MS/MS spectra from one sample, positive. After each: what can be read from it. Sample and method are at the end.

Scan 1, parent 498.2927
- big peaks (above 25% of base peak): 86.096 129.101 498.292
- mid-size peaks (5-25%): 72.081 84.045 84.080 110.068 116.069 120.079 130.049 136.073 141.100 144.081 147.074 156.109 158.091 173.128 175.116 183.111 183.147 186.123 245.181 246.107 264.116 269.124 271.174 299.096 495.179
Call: Fragments with one fitting formula: 116.069 C5H10NO2+, 86.096 C5H12N+, 84.080 C5H10N+. Often a marker: 86.096 (leucine or isoleucine immonium), 84.080 (lysine or pipecolate immonium); isomers are possible. Observed at 179 s.

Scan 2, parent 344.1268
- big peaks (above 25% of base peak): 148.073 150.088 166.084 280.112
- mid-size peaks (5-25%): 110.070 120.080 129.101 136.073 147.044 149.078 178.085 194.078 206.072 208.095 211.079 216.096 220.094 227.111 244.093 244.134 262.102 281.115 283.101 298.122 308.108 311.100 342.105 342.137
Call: Neutral losses: 2 H2O to 308.108, CH2O2 to 298.122, CH2O2 + H2O to 280.112. Formula candidates: C14H22N3O5S+ (92% of fragment height). Observed at 179 s.

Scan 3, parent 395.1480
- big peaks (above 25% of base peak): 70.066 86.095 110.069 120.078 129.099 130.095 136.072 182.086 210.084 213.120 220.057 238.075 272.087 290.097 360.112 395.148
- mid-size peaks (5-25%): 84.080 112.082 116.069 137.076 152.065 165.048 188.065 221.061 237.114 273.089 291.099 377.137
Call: Neutral losses: H2O to 377.137, H2O + NH3 to 360.112. Fragments with one fitting formula: 116.069 C5H10NO2+, 86.095 C5H12N+, 70.066 C4H8N+. Often a marker: 86.095 (leucine or isoleucine immonium), 70.066 (proline immonium); isomers are possible. Observed at 182 s.

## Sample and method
Source given for the study: food metagenome
Mass spectrometer: maXis
Material: food
Method: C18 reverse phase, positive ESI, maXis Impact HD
Extract: ethanol-water
Dataset: GFOP - Food - Plate1-26;28
